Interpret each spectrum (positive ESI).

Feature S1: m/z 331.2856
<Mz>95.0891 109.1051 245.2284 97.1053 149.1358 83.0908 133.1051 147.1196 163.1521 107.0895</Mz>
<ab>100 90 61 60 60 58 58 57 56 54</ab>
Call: Ion formula C19H39O4+; adduct and structure open. A better scan would help confirm this. Much of the strong signal is not assigned to this ion. RT = 6.4 min

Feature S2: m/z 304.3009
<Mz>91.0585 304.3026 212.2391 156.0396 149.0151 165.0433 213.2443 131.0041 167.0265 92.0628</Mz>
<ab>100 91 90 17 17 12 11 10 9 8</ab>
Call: Ion formula C21H38N+; adduct and structure open. A better scan would help confirm this. RT = 6.5 min

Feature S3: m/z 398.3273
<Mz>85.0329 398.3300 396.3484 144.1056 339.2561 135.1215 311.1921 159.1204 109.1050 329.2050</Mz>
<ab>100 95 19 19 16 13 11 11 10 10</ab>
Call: Ion formula C23H44NO4+; adduct and structure open. Much of the strong signal is not assigned to this ion. RT = 6.5 min

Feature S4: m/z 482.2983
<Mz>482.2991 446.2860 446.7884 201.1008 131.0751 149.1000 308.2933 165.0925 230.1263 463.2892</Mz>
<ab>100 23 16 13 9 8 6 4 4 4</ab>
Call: Unknown. RT = 6.6 min

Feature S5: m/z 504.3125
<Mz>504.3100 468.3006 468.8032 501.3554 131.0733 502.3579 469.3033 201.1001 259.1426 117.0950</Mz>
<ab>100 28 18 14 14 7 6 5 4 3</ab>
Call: Best ion formula, uncertain: C25H47NO7P+. Possibly formed in the source. RT = 6.6 min

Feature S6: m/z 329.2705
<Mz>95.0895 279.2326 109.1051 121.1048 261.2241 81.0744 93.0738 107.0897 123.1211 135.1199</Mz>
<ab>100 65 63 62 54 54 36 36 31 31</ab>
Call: C19H37O4+; most likely C19H36O4 as [M+H]+. No structure assigned. Much of the strong signal is not assigned to this ion. RT = 6.6 min

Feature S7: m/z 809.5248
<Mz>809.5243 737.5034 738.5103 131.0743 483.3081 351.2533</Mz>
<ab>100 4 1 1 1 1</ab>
<ion>"C39H78NaO15+ precursor" "C36H74NaO13+ (loss of C3H4O2)" "" "" "" "C19H36NaO4+"</ion>
Call: C39H78NaO15+; most likely C39H78O15 as [M+Na]+. No structure assigned. Another ion of the same compound would help confirm this. RT = 6.6 min

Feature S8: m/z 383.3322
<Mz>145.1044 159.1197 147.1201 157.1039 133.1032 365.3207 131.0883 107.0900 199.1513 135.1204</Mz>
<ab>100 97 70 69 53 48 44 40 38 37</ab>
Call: Ion formula C27H43O+; adduct and structure open. Much of the strong signal is not assigned to this ion. RT = 6.7 min

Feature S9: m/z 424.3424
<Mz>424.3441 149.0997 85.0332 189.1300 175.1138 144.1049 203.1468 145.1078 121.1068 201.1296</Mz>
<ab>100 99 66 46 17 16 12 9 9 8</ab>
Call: Best ion formula, uncertain: C25H46NO4+. A better scan would help confirm this. Much of the strong signal is not assigned to this ion. RT = 6.7 min

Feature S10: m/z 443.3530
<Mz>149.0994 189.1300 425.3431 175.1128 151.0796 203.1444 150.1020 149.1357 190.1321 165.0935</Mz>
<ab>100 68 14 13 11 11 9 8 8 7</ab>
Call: Ion formula C29H47O3+; adduct and structure open. A better scan would help confirm this. Much of the strong signal is not assigned to this ion. RT = 6.7 min

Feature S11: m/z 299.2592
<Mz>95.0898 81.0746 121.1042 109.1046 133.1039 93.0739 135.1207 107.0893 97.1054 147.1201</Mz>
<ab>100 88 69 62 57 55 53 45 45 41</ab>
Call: Ion formula C18H35O3+; adduct and structure open. A better scan would help confirm this. Much of the strong signal is not assigned to this ion. RT = 6.8 min

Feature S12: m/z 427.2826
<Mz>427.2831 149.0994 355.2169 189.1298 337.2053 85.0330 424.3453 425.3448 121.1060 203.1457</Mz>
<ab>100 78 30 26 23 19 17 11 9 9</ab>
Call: Best ion formula, uncertain: C25H40NaO4+. Another ion of the same compound would help confirm this. Much of the strong signal is not assigned to this ion. RT = 6.8 min

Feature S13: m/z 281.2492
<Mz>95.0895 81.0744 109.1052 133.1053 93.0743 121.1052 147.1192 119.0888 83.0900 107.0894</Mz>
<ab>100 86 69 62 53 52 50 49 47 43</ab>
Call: Ion formula C18H33O2+; adduct and structure open. Much of the strong signal is not assigned to this ion. RT = 6.8 min

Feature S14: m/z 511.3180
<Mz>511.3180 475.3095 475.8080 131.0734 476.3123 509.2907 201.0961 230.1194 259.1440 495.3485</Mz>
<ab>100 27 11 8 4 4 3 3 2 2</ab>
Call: Best ion formula, uncertain: C26H49NaO6P+. Another ion of the same compound would help confirm this. RT = 6.8 min

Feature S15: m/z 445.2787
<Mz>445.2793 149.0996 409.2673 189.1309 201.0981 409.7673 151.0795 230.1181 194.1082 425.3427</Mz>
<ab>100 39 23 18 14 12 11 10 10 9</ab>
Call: No annotation. RT = 6.8 min

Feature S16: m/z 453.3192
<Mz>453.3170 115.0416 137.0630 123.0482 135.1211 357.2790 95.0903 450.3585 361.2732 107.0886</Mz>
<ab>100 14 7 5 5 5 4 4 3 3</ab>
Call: No confident match or formula. RT = 6.9 min

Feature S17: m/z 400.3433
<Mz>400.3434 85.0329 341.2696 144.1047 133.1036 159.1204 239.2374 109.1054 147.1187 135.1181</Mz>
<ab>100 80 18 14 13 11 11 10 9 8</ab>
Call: Ion formula C23H46NO4+; adduct and structure open. RT = 6.9 min

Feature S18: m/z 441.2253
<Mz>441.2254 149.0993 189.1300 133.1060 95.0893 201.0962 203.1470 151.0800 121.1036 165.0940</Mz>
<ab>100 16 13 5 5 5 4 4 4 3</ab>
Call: Ion formula C24H34NaO6+; adduct and structure open. A better scan would help confirm this. RT = 6.9 min

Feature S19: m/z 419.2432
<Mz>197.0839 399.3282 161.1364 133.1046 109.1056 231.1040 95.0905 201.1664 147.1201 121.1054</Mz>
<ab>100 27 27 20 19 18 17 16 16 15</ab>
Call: Best ion formula, uncertain: C24H35O6+. A better scan would help confirm this. Much of the strong signal is not assigned to this ion. RT = 7.0 min

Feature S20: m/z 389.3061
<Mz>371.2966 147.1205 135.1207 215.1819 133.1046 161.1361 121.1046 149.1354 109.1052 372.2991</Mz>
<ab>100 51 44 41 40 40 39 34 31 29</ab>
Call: Ion formula C25H41O3+; adduct and structure open. A better scan would help confirm this. Much of the strong signal is not assigned to this ion. RT = 7.0 min

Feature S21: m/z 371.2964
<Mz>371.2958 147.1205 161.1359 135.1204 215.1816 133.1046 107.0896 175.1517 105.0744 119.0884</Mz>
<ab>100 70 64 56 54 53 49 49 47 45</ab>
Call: Best ion formula, uncertain: C25H39O2+. A better scan would help confirm this. Much of the strong signal is not assigned to this ion. RT = 7.0 min

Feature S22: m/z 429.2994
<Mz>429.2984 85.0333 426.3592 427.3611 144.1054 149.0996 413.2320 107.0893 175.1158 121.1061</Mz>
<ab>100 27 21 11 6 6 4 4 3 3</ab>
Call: C25H42NaO4+; most likely C25H42O4 as [M+Na]+. No structure assigned. RT = 7.0 min

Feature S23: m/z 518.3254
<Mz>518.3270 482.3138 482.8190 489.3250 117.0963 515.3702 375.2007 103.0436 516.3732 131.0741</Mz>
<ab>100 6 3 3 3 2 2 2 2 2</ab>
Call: Best ion formula, uncertain: C26H49NO7P+. A better scan would help confirm this. RT = 7.1 min

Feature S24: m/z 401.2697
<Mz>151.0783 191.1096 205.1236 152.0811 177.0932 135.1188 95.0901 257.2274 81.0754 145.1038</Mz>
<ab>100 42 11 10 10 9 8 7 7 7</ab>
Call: Best ion formula, uncertain: C25H37O4+. Much of the strong signal is not assigned to this ion. RT = 7.2 min

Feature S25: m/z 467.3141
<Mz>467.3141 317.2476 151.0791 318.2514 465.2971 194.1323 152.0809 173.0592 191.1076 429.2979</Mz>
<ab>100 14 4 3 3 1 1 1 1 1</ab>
<ion>"C28H44NaO4+ precursor" "C19H34NaO2+ (loss of C9H10O2)" "" "" "" "" "" "C9H10NaO2+" "C12H15O2+" ""</ion>
Call: Best ion formula, uncertain: C28H44NaO4+. A better scan would help confirm this. RT = 7.2 min

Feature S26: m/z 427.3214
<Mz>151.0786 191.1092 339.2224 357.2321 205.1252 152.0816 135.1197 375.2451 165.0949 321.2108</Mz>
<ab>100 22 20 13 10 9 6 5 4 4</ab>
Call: C28H43O3+; most likely C28H42O3 as [M+H]+. No structure assigned. Much of the strong signal is not assigned to this ion. RT = 7.2 min

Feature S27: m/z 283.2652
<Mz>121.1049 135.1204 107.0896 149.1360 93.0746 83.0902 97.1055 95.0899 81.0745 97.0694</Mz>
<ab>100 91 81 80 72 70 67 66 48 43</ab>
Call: Ion formula C18H35O2+; adduct and structure open. A better scan would help confirm this. Much of the strong signal is not assigned to this ion. RT = 7.2 min

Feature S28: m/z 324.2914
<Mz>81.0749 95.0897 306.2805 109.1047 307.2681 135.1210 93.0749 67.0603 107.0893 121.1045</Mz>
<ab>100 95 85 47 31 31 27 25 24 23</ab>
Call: Ion formula C20H38NO2+; adduct and structure open. A better scan would help confirm this. Much of the strong signal is not assigned to this ion. RT = 7.3 min

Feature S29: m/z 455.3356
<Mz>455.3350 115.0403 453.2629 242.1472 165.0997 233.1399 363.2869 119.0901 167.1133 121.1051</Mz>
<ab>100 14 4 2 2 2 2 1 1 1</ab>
<ion>"C24H48NaO6+ precursor" "C5H7O3+" "" "" "" "C11H21O5+" "" "" "" ""</ion>
Call: Best ion formula, uncertain: C24H48NaO6+. RT = 7.3 min

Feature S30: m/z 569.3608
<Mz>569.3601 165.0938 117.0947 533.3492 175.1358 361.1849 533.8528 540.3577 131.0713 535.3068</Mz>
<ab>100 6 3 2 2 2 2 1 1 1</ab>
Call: Unassigned. RT = 7.3 min

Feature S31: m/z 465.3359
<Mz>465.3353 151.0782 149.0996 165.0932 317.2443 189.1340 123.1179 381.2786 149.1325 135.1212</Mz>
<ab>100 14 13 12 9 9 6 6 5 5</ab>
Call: Best ion formula, uncertain: C29H46NaO3+. Another ion of the same compound would help confirm this. RT = 7.4 min

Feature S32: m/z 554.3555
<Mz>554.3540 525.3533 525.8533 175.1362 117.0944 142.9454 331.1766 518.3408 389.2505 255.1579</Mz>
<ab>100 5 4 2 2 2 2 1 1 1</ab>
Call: Losses from the precursor: 2 H2O to 518.3408. RT = 7.6 min

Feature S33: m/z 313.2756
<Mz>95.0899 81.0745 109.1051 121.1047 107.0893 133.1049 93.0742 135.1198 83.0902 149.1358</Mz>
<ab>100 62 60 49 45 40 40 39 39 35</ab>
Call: Best ion formula, uncertain: C19H37O3+. A better scan would help confirm this. Much of the strong signal is not assigned to this ion. RT = 7.7 min

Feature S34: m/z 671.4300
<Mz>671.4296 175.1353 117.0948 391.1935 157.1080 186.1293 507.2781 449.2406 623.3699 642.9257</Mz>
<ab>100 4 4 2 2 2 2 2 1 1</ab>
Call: Unassigned. RT = 7.8 min

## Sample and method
Organism: Mus musculus
Mass spectrometer: impact
Preparation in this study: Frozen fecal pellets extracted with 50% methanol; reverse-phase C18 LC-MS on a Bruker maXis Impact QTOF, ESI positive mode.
Extract: 50% methanol
Method: LC-MS C18 positive ESI, maXis Impact
Health: Chagas disease (infected)
Treatment: Trypanosoma cruzi infection (CL+Luc)
Latitude and longitude as deposited: 32.84 N, 117.26 W
Infection phase: post
Time: day 35 post-infection
Material: feces
